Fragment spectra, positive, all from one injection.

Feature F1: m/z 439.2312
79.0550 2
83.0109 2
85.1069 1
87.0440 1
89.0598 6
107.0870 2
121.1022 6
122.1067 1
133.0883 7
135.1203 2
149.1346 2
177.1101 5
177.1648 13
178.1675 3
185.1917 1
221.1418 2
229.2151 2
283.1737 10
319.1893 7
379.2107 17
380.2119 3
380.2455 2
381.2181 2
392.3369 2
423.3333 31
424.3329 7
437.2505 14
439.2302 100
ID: Best ion formula, uncertain: C21H36NaO8+. A better scan would help confirm this. Observed at 356 s.

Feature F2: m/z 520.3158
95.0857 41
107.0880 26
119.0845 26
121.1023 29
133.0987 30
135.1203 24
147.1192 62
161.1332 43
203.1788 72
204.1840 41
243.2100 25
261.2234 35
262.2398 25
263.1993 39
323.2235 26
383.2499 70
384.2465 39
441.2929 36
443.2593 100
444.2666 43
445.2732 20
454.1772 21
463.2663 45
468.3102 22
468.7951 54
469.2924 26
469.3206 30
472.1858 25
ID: By mass alone: 161.1332 C12H17+, 121.1023 C9H13+, 95.0857 C7H11+. Observed at 350 s.

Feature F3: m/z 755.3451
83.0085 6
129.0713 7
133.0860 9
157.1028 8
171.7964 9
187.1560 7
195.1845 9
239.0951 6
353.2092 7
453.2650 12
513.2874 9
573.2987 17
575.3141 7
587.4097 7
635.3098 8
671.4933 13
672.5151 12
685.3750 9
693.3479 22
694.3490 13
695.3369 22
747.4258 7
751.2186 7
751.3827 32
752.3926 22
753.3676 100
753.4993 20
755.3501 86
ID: Best ion formula, uncertain: C35H56NaO16+. This ion alone may not settle the call. Some main peaks are unassigned, so the spectrum may be mixed. Observed at 349 s.

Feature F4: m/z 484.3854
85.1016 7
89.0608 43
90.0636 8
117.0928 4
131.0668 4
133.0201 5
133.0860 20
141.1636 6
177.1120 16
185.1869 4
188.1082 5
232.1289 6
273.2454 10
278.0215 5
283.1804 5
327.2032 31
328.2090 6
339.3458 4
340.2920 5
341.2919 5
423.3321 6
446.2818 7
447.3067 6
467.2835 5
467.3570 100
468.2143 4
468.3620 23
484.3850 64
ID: Best ion formula, uncertain: C24H54NO8+. A better scan would help confirm this. Observed at 356 s.

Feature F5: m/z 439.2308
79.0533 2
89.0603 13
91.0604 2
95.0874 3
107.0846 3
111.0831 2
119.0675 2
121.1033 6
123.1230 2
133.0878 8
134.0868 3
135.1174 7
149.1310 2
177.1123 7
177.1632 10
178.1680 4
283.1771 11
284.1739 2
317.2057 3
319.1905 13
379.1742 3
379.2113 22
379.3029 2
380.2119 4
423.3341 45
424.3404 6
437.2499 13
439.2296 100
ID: Losses from the precursor: C2H4O2 to 379.2113. By mass alone: 135.1174 C10H15+, 89.0603 C4H9O2+. Often a marker: 89.0603 (polyethylene glycol unit); isomers are possible. Observed at 356 s.

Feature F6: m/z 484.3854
85.0991 8
89.0607 55 C4H9O2+
90.0633 6
99.1180 5 C7H15+
117.0916 5 C6H13O2+
133.0866 37
134.0866 5
177.1133 18 C8H17O4+
199.1285 6
221.1430 5
230.2188 8
273.2466 9
283.1797 6
327.1979 28
328.2013 11
467.3597 100 C24H51O8+ (loss of NH3)
468.3640 34
469.3595 6
481.2754 4
484.3853 71 C24H54NO8+ precursor
ID: Best ion formula, uncertain: C24H54NO8+. A better scan would help confirm this. Confidence 0.70. Observed at 353 s.
Possible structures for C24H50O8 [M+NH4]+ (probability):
- CCCCCCCCCCOCCOCCOCCOCCOCCOCCOCCO, p=24%
- something else, p=76%

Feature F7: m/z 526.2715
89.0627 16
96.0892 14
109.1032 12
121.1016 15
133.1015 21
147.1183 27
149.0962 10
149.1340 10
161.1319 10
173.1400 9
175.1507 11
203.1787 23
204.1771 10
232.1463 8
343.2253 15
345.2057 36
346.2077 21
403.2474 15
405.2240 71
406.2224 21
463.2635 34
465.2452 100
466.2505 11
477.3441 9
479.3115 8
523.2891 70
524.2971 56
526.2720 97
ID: By mass alone: 173.1400 C7H17N4O+, 149.1340 C11H17+, 147.1183 C11H15+, 121.1016 C9H13+. Observed at 350 s.

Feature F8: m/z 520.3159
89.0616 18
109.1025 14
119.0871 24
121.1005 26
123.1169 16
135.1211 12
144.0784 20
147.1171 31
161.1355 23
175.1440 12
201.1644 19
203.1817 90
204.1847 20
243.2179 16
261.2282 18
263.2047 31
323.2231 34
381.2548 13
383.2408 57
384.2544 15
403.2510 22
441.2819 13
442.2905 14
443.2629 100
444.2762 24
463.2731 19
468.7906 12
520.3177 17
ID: By mass alone: 147.1171 C11H15+, 123.1169 C9H15+, 119.0871 C9H11+, 109.1025 C8H13+. Observed at 351 s.

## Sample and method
Sample origin: Homo sapiens
Acquired on: maXis
Preparation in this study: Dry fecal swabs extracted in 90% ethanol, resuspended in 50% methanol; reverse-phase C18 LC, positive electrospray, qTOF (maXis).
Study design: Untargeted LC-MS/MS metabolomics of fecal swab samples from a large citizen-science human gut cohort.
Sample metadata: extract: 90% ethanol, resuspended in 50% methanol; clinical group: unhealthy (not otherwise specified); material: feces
Data set: AmericanGut3K dataset
